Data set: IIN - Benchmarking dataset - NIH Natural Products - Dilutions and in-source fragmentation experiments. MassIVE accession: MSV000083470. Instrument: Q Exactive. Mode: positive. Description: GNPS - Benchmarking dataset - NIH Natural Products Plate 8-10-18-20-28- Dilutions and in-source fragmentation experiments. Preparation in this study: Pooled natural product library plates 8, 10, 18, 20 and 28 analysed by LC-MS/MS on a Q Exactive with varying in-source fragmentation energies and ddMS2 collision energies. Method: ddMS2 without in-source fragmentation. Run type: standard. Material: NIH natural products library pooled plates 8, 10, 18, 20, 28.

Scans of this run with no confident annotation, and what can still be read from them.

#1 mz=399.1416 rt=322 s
(64.9776 3); (66.0976 2); (111.0441 2) C6H7O2+; (227.0312 16) C11H8NaO4+; (262.9205 2); (297.0735 12) C15H14NaO5+; (348.8951 2); (356.0212 2); (375.0805 2); (399.1412 100) C20H24NaO7+ (precursor)
ID: Tentative composition C20H24NaO7+.

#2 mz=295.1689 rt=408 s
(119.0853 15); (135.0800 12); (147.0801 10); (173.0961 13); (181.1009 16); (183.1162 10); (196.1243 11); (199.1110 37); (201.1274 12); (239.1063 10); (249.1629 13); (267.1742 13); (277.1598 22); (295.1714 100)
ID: Neutral losses: CO to 267.1742, CH2O2 to 249.1629, C4H8 to 239.1063. Small ions: 135.0800 C9H11O+, 119.0853 C9H11+.

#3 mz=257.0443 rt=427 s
(66.9967 4); (84.9593 5); (101.9096 5); (140.0679 26); (149.8872 5); (229.0495 100) C13H9O4+ loss of CO; (257.0445 61) C14H9O5+ (precursor)
ID: Tentative composition C14H9O5+.

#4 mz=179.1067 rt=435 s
(57.0340 63) C3H5O+; (67.0546 11) C5H7+; (79.0543 8) C6H7+; (81.0701 8) C6H9+ loss of C5H6O2; (91.0542 31) C7H7+ loss of C4H8O2; (93.0700 9) C7H9+ loss of C4H6O2; (105.0699 29) C8H9+ loss of C3H6O2; (107.0855 11) C8H11+ loss of C3H4O2; (119.0856 16) C9H11+ loss of C2H4O2; (133.1011 82) C10H13+ loss of CH2O2; (151.0753 18) C9H11O2+ loss of C2H4; (151.1116 14) C10H15O+ loss of CO; (161.0960 34) C11H13O+ loss of H2O; (179.1065 100) C11H15O2+ (precursor)
ID: C11H15O2+; most likely C11H14O2 as [M+H]+. No structure assigned.
Chance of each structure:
- Loliolide, CC1(C)CC(O)CC2(C)OC(=O)C=C12 as [M+H-H2O]+ (19%)
- 4a,7-dimethyl-6,8a-dihydro-5H-chromen-2-one, CC1=CC2OC(=O)C=CC2(C)CC1 as [M+H]+ (4%)
- none of these (77%)

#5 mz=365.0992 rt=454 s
(95.0855 15) C7H11+; (107.0853 6) C8H11+; (109.1012 8) C8H13+; (119.0855 7) C9H11+; (121.1012 7) C9H13+; (133.1008 13) C10H13+; (135.1167 8); (147.1166 15) C11H15+; (161.1318 9); (163.0391 24) C9H7O3+; (203.1790 25); (335.0538 30); (350.0746 14); (365.0995 100) C19H18NaO6+ (precursor)
ID: C19H18NaO6+; most likely C19H18O6 as [M+Na]+. No structure assigned.

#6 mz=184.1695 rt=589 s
(57.0704 19) C4H9+; (58.0292 100) C2H4NO+; (69.0702 40) C5H9+; (71.0858 30) C5H11+; (93.0697 9) C7H9+ loss of C4H13NO; (97.0648 14) C6H9O+ loss of C5H13N; (100.0756 34) C5H10NO+ loss of C6H12; (107.0854 15) C8H11+ loss of C3H11NO; (111.1169 16) C8H15+ loss of C3H7NO; (114.0913 45) C6H12NO+ loss of C5H10; (128.1069 55) C7H14NO+ loss of C4H8; (135.1167 23) C10H15+ loss of CH7NO; (153.1274 17) C10H17O+ loss of CH5N; (184.1695 96) C11H22NO+ (precursor)
ID: Probably FA 10:1 amide of methylamine, C11H21NO, as [M+H]+.

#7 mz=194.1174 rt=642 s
(58.0656 18) C3H8N+; (107.0491 3) C7H7O+ loss of C4H9NO; (135.0439 63) C8H7O2+ loss of C3H9N; (194.1174 100) C11H16NO2+ (precursor)
ID: Tentatively (4-carboxyphenyl)methyl-trimethylazanium, C[N+](C)(C)Cc1ccc(C(=O)O)cc1 (C11H16NO2, [M]+).
Chance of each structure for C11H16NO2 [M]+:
- (4-carboxyphenyl)methyl-trimethylazanium, C[N+](C)(C)Cc1ccc(C(=O)O)cc1 (58%)
- (3-carboxyphenyl)methyl-trimethylazanium, C[N+](C)(C)Cc1cccc(C(=O)O)c1 (6%)
- none of these (36%)

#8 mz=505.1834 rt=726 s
(95.0489 11) C6H7O+; (95.9285 6); (105.0336 100) C7H5O+; (123.0439 40) C7H7O2+; (173.8902 7); (212.8694 8); (242.8294 6); (256.8612 8); (267.0627 35) C14H12NaO4+; (389.0987 35) C21H18NaO6+; (422.0262 8); (505.1809 38) C27H30NaO8+ (precursor)
ID: Tentative composition C27H30NaO8+.
Chance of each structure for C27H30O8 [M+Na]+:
- CCCCCC(=O)OC1C(COC(=O)c2ccccc2)=CC(O)C(O)C1OC(=O)c1ccccc1 (in silico) (5%)
- CCCCCC(=O)OC1C=C(COC(=O)c2ccccc2)C(O)C(OC(=O)c2ccccc2)C1O (in silico) (4%)
- CCCCCC(=O)OC1C=CC(OC(=O)c2ccccc2)C(O)C1(O)COC(=O)c1ccccc1 (in silico) (4%)
- none of these (87%)

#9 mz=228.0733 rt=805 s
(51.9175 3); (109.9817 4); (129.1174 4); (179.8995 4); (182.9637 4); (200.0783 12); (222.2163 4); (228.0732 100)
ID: Tentative composition C14H11O3+. The selected precursor is its M+1 isotope peak.

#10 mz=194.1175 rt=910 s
(58.0656 20) C3H8N+; (107.0492 4) C7H7O+ loss of C4H9NO; (135.0439 66) C8H7O2+ loss of C3H9N; (194.1173 100) C11H16NO2+ (precursor)
ID: Tentatively (4-carboxyphenyl)methyl-trimethylazanium, C[N+](C)(C)Cc1ccc(C(=O)O)cc1 (C11H16NO2, [M]+).
Chance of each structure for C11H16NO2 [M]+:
- (4-carboxyphenyl)methyl-trimethylazanium, C[N+](C)(C)Cc1ccc(C(=O)O)cc1 (58%)
- (3-carboxyphenyl)methyl-trimethylazanium, C[N+](C)(C)Cc1cccc(C(=O)O)c1 (6%)
- none of these (36%)

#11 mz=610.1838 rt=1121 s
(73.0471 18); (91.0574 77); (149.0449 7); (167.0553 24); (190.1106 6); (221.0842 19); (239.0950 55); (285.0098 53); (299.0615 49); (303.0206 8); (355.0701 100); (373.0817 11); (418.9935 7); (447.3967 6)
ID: Likely siloxane background ion.

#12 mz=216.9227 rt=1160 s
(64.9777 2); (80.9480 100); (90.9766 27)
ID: Likely inorganic or metal-containing ion.

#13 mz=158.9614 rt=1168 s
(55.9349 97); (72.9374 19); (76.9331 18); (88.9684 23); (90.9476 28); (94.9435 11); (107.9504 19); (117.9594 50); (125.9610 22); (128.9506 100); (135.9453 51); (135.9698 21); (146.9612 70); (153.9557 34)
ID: Likely inorganic or metal-containing ion.
